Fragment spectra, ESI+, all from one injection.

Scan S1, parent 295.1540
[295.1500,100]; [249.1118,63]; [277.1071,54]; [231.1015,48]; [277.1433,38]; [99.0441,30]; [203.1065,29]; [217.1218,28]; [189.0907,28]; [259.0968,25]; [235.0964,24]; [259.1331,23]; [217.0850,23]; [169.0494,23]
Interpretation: Losses from the precursor: H2O to 277.1433, 2 H2O to 259.1331, C2H6O to 249.1118. Fragments with one fitting formula: 169.0494 C8H9O4+, 99.0441 C5H7O2+. Observed at 5.2 min.

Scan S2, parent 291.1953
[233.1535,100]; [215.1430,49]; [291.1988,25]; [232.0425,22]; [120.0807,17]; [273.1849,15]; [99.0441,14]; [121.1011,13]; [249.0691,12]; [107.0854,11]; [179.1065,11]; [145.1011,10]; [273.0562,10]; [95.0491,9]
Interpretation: Losses from the precursor: H2O to 273.1849. Tentative formulas, best first: C18H27O3+ 0.89. Under C18H27O3+: fragments: 273.1849 C18H25O2+, 233.1535 C15H21O2+, 215.1430 C15H19O+, 179.1065 C11H15O2+, 145.1011 C11H13+, 107.0854 C8H11+, 99.0441 C5H7O2+, 95.0491 C6H7O+. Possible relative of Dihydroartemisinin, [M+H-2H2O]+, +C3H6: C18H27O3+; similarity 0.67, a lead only. Observed at 5.4 min.

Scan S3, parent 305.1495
[287.1373,100]; [287.1010,78]; [287.1734,66]; [245.1279,57] C14H17N2O2+ (loss of C2H4O2); [160.0757,55] C10H10NO+; [159.0917,44] C10H11N2+; [177.1023,44] C10H13N2O+; [273.1229,30] C15H17N2O3+ (loss of CH4O); [136.0755,29] C8H10NO+; [99.0442,27] C5H7O2+; [150.0550,26] C8H8NO2+; [152.0707,24] C8H10NO2+; [109.0648,20] C7H9O+; [259.1345,19]
Interpretation: C16H21N2O4+; most likely C16H20N2O4 as [M+H]+. No structure assigned. A better scan would help confirm this. Observed at 5.2 min.

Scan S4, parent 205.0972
[205.0977,100] C11H13N2O2+ precursor; [145.1012,7]; [159.1168,7]; [163.1116,6]; [82.0652,4] C5H8N+; [159.0804,4]; [187.1115,4]; [105.0699,3] C8H9+; [131.0855,3] C10H11+ (loss of CH2N2O2); [119.0858,3] C9H11+ (loss of C2H2N2O2); [187.0745,3]; [147.0804,3] C10H11O+ (loss of CH2N2O); [107.0854,2] C8H11+ (loss of C3H2N2O2); [159.0921,2] C10H11N2+ (loss of CH2O2)
Interpretation: C11H13N2O2+; most likely C11H12N2O2 as [M+H]+. No structure assigned. Observed at 5.5 min.

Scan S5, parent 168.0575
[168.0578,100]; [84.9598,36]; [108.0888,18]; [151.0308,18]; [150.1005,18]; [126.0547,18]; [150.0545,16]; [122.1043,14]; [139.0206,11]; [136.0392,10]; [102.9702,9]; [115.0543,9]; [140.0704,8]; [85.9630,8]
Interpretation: Composition C9H11ClN+; not identified further. May be an in-source fragment. Observed at 5.5 min.

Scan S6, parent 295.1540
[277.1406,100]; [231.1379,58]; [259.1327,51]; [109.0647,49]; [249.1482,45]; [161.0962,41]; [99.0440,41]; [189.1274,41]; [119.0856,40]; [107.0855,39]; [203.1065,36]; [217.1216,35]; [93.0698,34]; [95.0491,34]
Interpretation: Losses from the precursor: 2 H2O to 259.1327, CH2O2 to 249.1482, CH2O2 + H2O to 231.1379. Fragments with one fitting formula: 119.0856 C9H11+, 109.0647 C7H9O+, 107.0855 C8H11+, 99.0440 C5H7O2+, 95.0491 C6H7O+, 93.0698 C7H9+. Observed at 5.6 min.

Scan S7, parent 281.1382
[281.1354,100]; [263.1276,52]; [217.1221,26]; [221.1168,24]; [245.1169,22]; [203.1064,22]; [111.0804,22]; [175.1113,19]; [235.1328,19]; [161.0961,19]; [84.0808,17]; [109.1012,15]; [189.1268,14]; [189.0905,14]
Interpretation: Losses from the precursor: H2O to 263.1276, 2 H2O to 245.1169, C2H4O2 to 221.1168, CH2O2 + H2O to 217.1221. Fragments with one fitting formula: 111.0804 C7H11O+, 109.1012 C8H13+, 84.0808 C5H10N+. Possible markers: 84.0808 (lysine or pipecolate immonium). Observed at 5.3 min.

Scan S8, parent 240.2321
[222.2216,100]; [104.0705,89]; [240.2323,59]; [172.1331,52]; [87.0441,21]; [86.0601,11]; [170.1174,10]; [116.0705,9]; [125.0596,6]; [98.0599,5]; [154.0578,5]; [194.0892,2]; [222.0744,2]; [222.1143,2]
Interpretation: Best ion formula, uncertain: C15H30NO+. Observed at 5.0 min.

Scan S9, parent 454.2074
[419.1725,100]; [373.1669,53]; [401.1602,50] C22H25O7+ (loss of 2 H2O + NH3); [391.1798,49]; [437.1891,45]; [454.2058,36] C22H32NO9+ precursor; [355.1534,35] C21H23O5+ (loss of CH9NO4); [327.1591,34] C20H23O4+; [437.1390,29]; [373.1242,27]; [401.1196,25]; [391.1370,25]; [359.1476,23] C20H23O6+ (loss of C2H9NO3); [419.1319,22]
Interpretation: C22H32NO9+; most likely C22H28O9 as [M+NH4]+. No structure assigned. Class: Prenol lipids. A better scan would help confirm this. Observed at 5.6 min.

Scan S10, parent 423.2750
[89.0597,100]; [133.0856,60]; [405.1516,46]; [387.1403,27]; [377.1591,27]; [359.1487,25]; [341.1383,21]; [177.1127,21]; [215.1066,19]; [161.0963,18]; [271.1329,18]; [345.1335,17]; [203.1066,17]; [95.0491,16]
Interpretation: Fragments with one fitting formula: 95.0491 C6H7O+, 89.0597 C4H9O2+. Possible markers: 89.0597 (polyethylene glycol unit). Observed at 5.2 min.

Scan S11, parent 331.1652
[299.1389,100] C17H19N2O3+ (loss of CH4O); [281.1284,48] C17H17N2O2+ (loss of CH6O2); [331.1659,21] C18H23N2O4+ precursor; [253.1337,18] C16H17N2O+ (loss of C2H6O3); [252.1259,9]; [224.0944,5]; [237.1022,5] C15H13N2O+ (loss of C3H10O3); [251.1188,3]; [313.1151,3]; [255.1497,2]; [249.1022,2]; [313.1505,2]; [226.1092,2]; [271.1414,2]
Interpretation: C18H23N2O4+; most likely C18H22N2O4 as [M+H]+. No structure assigned. Observed at 5.0 min.

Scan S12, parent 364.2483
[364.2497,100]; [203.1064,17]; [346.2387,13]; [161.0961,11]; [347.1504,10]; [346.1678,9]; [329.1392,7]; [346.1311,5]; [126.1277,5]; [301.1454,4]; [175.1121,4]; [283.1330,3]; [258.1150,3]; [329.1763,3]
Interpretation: C21H34NO4+; most likely C21H33NO4 as [M+H]+. No structure assigned. Observed at 5.2 min.

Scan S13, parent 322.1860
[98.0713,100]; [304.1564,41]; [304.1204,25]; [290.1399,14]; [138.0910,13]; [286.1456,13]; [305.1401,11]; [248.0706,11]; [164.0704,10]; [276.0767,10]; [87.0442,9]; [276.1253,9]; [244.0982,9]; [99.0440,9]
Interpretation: Fragments with one fitting formula: 99.0440 C5H7O2+, 98.0713 C4H8N3+, 87.0442 C4H7O2+. Observed at 5.0 min.

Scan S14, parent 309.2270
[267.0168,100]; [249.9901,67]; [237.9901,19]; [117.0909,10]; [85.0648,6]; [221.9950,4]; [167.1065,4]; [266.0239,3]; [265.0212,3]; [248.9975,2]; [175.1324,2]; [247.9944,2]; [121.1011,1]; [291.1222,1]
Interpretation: Best ion formula, uncertain: C15H33O6+. Some main peaks are unassigned, so the spectrum may be mixed. Observed at 5.4 min.

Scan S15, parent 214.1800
[116.0706,100] C5H10NO2+ (loss of C7H14); [214.1803,21] C12H24NO2+ precursor; [137.0960,16] C9H13O+ (loss of C3H11NO); [179.1067,15]; [197.1172,12]; [161.0962,7]; [197.0803,7]; [102.0549,7] C4H8NO2+; [84.0446,7] C4H6NO+; [109.1012,4]; [179.0706,4]; [133.1010,3]; [105.0698,3]; [196.1059,2]
Interpretation: Tentatively 1-heptan-2-ylpyrrolidine-2-carboxylic acid, CCCCCC(C)N1CCCC1C(=O)O (C12H23NO2, [M+H]+). Observed at 5.3 min.
Candidates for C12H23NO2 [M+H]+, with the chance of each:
1-heptan-2-ylpyrrolidine-2-carboxylic acid, CCCCCC(C)N1CCCC1C(=O)O 0.54
not listed 0.46

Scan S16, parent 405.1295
[373.1025,100] C18H17N2O7+ (loss of CH4O); [345.1076,79] C17H17N2O6+ (loss of C2H4O2); [327.0968,63] C17H15N2O5+ (loss of C2H6O3); [299.1014,31]; [245.1291,27] C14H17N2O2+; [309.0863,26] C17H13N2O4+ (loss of C2H8O4); [341.1399,12]; [387.1437,11]; [369.1334,10]; [329.1117,10]; [359.1502,10]; [387.1912,10]; [281.0916,9] C16H13N2O3+; [311.1020,9] C17H15N2O4+ (loss of C2H6O4)
Interpretation: C19H21N2O8+; most likely C19H20N2O8 as [M+H]+. No structure assigned. A better scan would help confirm this. Observed at 5.2 min.

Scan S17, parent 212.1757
[170.1538,100] C10H20NO+ (loss of CH2N2); [212.1758,81] C11H22N3O+ precursor; [152.1433,36] C10H18N+ (loss of CH4N2O); [170.1258,24]; [85.0284,15]; [86.0317,7]; [166.1225,7] C10H16NO+ (loss of CH6N2); [169.1222,5]; [194.1165,4]; [107.0854,4] C8H11+; [154.0947,4]; [95.0491,3]; [126.0991,3]; [93.0698,3]
Interpretation: Best ion formula, uncertain: C11H22N3O+. Observed at 5.6 min.

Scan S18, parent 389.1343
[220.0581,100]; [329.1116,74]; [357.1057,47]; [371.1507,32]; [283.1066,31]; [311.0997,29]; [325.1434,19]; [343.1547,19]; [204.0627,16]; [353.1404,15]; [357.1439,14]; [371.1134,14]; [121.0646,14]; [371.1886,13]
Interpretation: Fragments with one fitting formula: 121.0646 C8H9O+. Observed at 5.4 min.

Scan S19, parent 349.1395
[306.1209,100] C15H18N2O5+•; [291.0973,62] C14H15N2O5+ (loss of C3H6O); [273.0870,49] C14H13N2O4+ (loss of C3H8O2); [307.1284,43] C15H19N2O5+ (loss of C2H2O); [245.0925,34] C13H13N2O3+; [260.1153,33] C14H16N2O3+•; [247.1086,28] C13H15N2O3+; [331.1552,19]; [289.1171,19]; [331.1210,15]; [285.1487,14]; [313.1436,14]; [261.1223,13]; [208.0602,11] C10H10NO4+
Interpretation: Best ion formula, uncertain: C17H21N2O6+. Observed at 5.5 min.

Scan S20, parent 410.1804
[375.1421,100]; [393.1533,65] C20H25O8+ (loss of NH3); [329.1376,50] C19H21O5+ (loss of CH7NO3); [347.1490,47] C19H23O6+ (loss of CH5NO2); [357.1330,45] C20H21O6+ (loss of 2 H2O + NH3); [311.1272,29] C19H19O4+ (loss of CH9NO4); [301.1432,27] C18H21O4+; [375.1817,26]; [357.1704,23]; [241.1227,20] C16H17O2+; [283.1325,19] C18H19O3+; [329.1760,19]; [311.1645,19]; [287.1270,18] C17H19O4+
Interpretation: C20H28NO8+; most likely C20H24O8 as [M+NH4]+. No structure assigned. Observed at 5.2 min.

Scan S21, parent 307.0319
[265.0211,100] C10H9N4OS2+ (loss of C2H2O); [247.9946,62] C10H6N3OS2+ (loss of C2H5NO); [235.9946,18] C9H6N3OS2+ (loss of C3H5NO); [307.0316,15] C12H11N4O2S2+ precursor; [219.9997,4]; [193.9837,1]
Interpretation: Best ion formula, uncertain: C12H11N4O2S2+. Observed at 5.4 min.

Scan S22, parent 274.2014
[274.2018,100] C14H28NO4+ precursor; [221.1173,81]; [239.1277,74]; [214.1801,74] C12H24NO2+ (loss of C2H4O2); [116.0705,51] C5H10NO2+; [193.1223,50] C12H17O2+ (loss of C2H11NO2); [179.1066,28] C11H15O2+ (loss of C3H13NO2); [102.0549,25] C4H8NO2+; [203.1067,24]; [175.1116,24] C12H15O+ (loss of C2H13NO3); [99.0439,23] C5H7O2+; [111.0804,20] C7H11O+; [113.0596,16] C6H9O2+; [211.1332,16] C12H19O3+ (loss of C2H9NO)
Interpretation: C14H28NO4+; most likely C14H27NO4 as [M+H]+. No structure assigned. Observed at 5.1 min.
Candidates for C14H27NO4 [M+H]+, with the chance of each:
CCCCCC(CC)NC(C(=O)O)C(C)OC(C)=O 0.20
3-[2-carboxyethyl(octyl)amino]propanoic acid, CCCCCCCCN(CCC(=O)O)CCC(=O)O 0.08
CCCCCC(CC)NC(CCCC(=O)O)C(=O)O 0.06
3-[2-carboxyethyl(2-ethylhexyl)amino]propanoic acid, CCCCC(CC)CN(CCC(=O)O)CCC(=O)O 0.04
not listed 0.62

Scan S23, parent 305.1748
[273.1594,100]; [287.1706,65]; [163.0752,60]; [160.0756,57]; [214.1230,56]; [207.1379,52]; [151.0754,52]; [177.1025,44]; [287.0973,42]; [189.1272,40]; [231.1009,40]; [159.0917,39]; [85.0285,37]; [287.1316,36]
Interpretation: Fragments with one fitting formula: 159.0917 C10H11N2+, 151.0754 C9H11O2+, 85.0285 C4H5O2+. Possible markers: 159.0917 (tryptophan immonium). Observed at 5.3 min.

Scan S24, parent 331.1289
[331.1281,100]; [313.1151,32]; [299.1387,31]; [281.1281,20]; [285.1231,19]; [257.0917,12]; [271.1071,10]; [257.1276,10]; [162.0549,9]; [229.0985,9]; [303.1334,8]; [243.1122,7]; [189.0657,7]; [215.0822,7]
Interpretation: Composition C17H19N2O5+; not identified further. A better scan would help confirm this. Observed at 5.1 min.

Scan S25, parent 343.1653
[121.0647,100] C8H9O+; [343.1657,87] C19H23N2O4+ precursor; [120.0808,4] C8H10N+; [325.1166,4]; [325.1507,4]; [157.0758,3]; [101.0599,3]; [95.0856,2]; [109.0649,2]; [95.0493,2]; [81.0699,2]; [123.0804,2]; [308.1198,2]; [119.0855,2]
Interpretation: C19H23N2O4+; most likely C19H22N2O4 as [M+H]+. No structure assigned. Observed at 5.1 min.

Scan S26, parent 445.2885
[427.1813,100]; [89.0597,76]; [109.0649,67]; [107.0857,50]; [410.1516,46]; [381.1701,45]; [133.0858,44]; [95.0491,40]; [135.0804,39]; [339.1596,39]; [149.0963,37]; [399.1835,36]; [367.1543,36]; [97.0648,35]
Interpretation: Fragments with one fitting formula: 149.0963 C10H13O+, 109.0649 C7H9O+, 107.0857 C8H11+, 97.0648 C6H9O+, 95.0491 C6H7O+, 89.0597 C4H9O2+. Possible markers: 89.0597 (polyethylene glycol unit). Observed at 5.3 min.

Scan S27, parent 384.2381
[349.1277,100]; [349.1651,91]; [163.1118,83] C11H15O+; [109.0648,81] C7H9O+; [331.1538,75]; [367.1385,72]; [321.1333,63]; [303.1590,52] C18H23O4+ (loss of C2H11NO2); [103.0754,51] C5H11O2+; [367.1757,49]; [288.1951,48] C18H26NO2+ (loss of C2H8O4); [297.1906,47]; [271.1691,46] C18H23O2+; [151.0752,45] C9H11O2+
Interpretation: Best ion formula, uncertain: C20H34NO6+. Observed at 5.3 min.

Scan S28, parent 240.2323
[240.2321,100] C15H30NO+ precursor; [222.2216,37] C15H28N+ (loss of H2O); [184.0522,19]; [166.0417,8]; [167.0258,4]; [131.0729,3]; [110.0964,2] C7H12N+; [139.0307,1]
Interpretation: C15H30NO+; most likely C15H29NO as [M+H]+. No structure assigned. A better scan would help confirm this. Observed at 5.4 min.

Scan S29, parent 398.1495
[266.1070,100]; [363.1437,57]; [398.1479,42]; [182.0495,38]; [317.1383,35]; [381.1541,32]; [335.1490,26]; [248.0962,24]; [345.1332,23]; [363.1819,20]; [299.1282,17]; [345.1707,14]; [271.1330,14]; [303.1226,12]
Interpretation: Tentatively 2-Methylthioribosyl-trans-zeatin, CSc1nc(NCC=C(C)CO)c2ncn(C3OC(CO)C(O)C3O)c2n1 or a related isomer (C16H23N5O5S, [M+H]+). Observed at 5.1 min.

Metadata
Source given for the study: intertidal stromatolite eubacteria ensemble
Acquired on: Q Exactive
Preparation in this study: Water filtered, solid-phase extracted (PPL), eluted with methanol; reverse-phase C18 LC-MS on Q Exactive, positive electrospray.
Extract: methanol (100%)
Setting: stromatolite barrage pool
Material: pool water (dissolved organic matter)
Method: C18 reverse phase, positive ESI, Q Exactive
Site: S8
Data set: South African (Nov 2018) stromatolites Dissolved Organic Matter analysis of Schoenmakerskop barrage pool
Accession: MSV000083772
